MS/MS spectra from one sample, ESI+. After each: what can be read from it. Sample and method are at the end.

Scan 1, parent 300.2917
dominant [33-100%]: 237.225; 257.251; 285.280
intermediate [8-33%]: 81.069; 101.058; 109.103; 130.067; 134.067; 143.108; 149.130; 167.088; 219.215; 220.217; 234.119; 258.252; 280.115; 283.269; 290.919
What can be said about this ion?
Ion formula probably C18H38NO2+. Retention 0.6 min.

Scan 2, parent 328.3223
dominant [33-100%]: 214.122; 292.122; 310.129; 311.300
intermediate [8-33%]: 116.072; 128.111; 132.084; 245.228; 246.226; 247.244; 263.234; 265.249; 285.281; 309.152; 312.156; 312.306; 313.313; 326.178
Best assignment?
Ion formula probably C20H42NO2+. Much of the strong signal is not assigned to this ion. Retention 1.7 min.

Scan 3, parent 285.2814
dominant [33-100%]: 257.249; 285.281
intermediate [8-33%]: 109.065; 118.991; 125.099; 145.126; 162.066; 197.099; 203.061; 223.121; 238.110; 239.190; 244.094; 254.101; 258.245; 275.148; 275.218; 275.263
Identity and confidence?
Tentatively ethyl hexadecanoate, CCCCCCCCCCCCCCCC(=O)OCC or a related isomer (C18H36O2, [M+H]+). Much of the strong signal is not assigned to this ion. Retention 4.3 min.

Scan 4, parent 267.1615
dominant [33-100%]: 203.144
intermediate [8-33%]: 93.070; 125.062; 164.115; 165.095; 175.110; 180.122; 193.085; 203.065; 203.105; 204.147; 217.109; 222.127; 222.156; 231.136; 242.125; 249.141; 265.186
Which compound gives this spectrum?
Ion formula C15H23O4+; adduct and structure open. A better scan would help confirm this. Much of the strong signal is not assigned to this ion. Retention 4.6 min.

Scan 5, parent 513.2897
dominant [33-100%]: 397.312 [C24H45O2S+]; 413.268 [C26H37O4+]
intermediate [8-33%]: 215.146; 373.272 [C24H37O3+]; 379.299; 398.318; 414.274; 415.323 [C27H43O3+]; 511.289
minor [0-8%]: 104.073; 161.130; 180.102; 269.190 [C19H25O+]; 297.216; 371.271; 374.291; 411.229; 447.257 [C26H39O4S+]
Best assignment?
Ion formula probably C27H45O7S+. This ion alone may not settle the call. (p = 0.56). Retention 4.9 min.

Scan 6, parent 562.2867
dominant [33-100%]: 428.301; 446.310; 464.321 [C27H46NO3S+]; 482.331 [C27H48NO4S+]
intermediate [8-33%]: 75.025; 92.053 [C3H10NS+]; 199.152 [C12H23S+]; 209.135; 319.243 [C24H31+]; 337.253 [C24H33O+]; 429.297; 430.308; 431.319 [C24H47O4S+]; 447.314; 465.324; 483.330 [C27H47O7+]; 484.342
minor [0-8%]: 213.171 [C13H25S+]
What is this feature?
Ion formula probably C27H48NO7S2+. (p = 0.51). Retention 5.0 min.

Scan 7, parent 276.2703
dominant [33-100%]: 142.160 [C9H20N+]; 276.271 [C19H34N+ precursor]
intermediate [8-33%]: 184.208 [C12H26N+]
minor [0-8%]: 81.069; 91.055 [C7H7+]; 92.058; 121.103 [C9H13+]; 142.053; 143.161; 151.083; 185.212; 212.079; 251.120; 255.106; 256.111; 256.841; 257.165; 266.151
Which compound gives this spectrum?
[M]+ of C19H34N; best candidate, uncertain: Benzyl-tributylammonium, CCCC[N+](CCCC)(CCCC)Cc1ccccc1. Likely class: Benzene and substituted derivatives. (p = 0.55). Retention 5.3 min.
Candidates for C19H34N [M]+, with the chance of each: Benzyl-tributylammonium, CCCC[N+](CCCC)(CCCC)Cc1ccccc1: 55%; other: 45%

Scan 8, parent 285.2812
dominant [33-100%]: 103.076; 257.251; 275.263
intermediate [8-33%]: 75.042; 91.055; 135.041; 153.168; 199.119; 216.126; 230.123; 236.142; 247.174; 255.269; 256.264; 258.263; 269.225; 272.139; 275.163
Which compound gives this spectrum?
Ion formula probably C18H37O2+. A better scan would help confirm this. Retention 7.3 min.

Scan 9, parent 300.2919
dominant [33-100%]: 300.292 [C18H38NO2+ precursor]
intermediate [8-33%]: 270.283 [C17H36NO+]; 282.281 [C18H36NO+]
minor [0-8%]: 81.070 [C6H9+]; 85.101 [C6H13+]; 95.084; 112.028; 122.108; 175.158; 223.052; 240.267 [C16H34N+]; 248.139; 254.284 [C17H36N+]; 258.285; 265.270; 270.143; 271.286; 283.284
What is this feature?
Ion formula probably C18H38NO2+. (p = 0.84). Retention 7.6 min.

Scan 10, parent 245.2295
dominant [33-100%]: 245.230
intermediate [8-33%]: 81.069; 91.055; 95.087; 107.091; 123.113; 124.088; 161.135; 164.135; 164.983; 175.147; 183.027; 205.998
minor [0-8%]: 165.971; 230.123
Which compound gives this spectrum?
Ion formula probably C18H29+. A better scan would help confirm this. Retention 9.2 min.

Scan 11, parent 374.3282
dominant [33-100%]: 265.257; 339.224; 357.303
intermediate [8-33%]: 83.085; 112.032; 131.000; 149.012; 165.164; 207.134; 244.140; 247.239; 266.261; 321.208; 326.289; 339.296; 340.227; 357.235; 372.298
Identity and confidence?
Ion formula probably C21H44NO4+. A better scan would help confirm this. Much of the strong signal is not assigned to this ion. Retention 10.1 min.

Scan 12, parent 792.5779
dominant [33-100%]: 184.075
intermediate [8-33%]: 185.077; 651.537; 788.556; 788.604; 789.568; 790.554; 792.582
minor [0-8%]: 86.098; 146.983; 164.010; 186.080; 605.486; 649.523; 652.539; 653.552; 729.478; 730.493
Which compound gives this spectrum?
Probably PC 34:1;O2, C42H82NO10P, as [M+H]+. (p = 0.74). Retention 11.3 min.

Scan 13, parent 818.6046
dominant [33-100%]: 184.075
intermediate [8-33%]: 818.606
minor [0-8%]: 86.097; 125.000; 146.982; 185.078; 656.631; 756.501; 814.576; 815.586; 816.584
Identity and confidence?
Likely formula C48H84NO7P ([M+H]+, ion C48H85NO7P+). Likely class: Glycerophospholipids. (p = 0.87). Retention 11.5 min.

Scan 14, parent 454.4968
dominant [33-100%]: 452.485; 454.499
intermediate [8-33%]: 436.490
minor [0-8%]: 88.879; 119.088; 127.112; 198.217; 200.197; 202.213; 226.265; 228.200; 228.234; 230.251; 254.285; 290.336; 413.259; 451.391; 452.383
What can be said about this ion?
Ion formula C30H64NO+; adduct and structure open. Retention 11.7 min.

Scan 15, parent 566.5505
dominant [33-100%]: 264.271 [C18H34N+]; 548.544 [C36H70NO2+]
intermediate [8-33%]: 252.271 [C17H34N+]; 265.272; 282.283 [C18H36NO+]; 549.546; 566.549 [C36H72NO3+ precursor]
minor [0-8%]: 107.087 [C8H11+]; 229.816; 253.272; 266.261; 284.294; 292.306; 300.287; 310.314 [C20H40NO+]; 530.524; 548.417; 550.542
Annotation?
Tentatively the lipid Cer 36:1;O2 (C36H71NO3, [M+H]+). (p = 0.69). Retention 12.3 min.

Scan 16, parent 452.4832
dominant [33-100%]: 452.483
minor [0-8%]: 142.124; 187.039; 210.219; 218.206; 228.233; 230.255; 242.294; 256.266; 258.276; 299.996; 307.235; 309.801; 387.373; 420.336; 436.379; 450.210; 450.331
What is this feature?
Likely formula C30H61NO ([M+H]+, ion C30H62NO+). Retention 12.3 min.

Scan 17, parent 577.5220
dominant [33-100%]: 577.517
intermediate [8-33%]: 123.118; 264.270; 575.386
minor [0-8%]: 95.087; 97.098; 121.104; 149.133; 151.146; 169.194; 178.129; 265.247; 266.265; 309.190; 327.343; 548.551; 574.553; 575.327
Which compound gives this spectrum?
Ion formula probably C37H69O4+. A better scan would help confirm this. Retention 14.1 min.

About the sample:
Species: Mus musculus
MS platform: maXis
Run details: genotype: Cd8a knockout; health: obese, CD8KO; extract: ethanol-water (9:1); material: feces; treatment: high-fat diet; strain: C57Bl/6; method: reverse phase C18, ESI positive, maXis Impact HD; time: 11 months; antibiotics: none
Data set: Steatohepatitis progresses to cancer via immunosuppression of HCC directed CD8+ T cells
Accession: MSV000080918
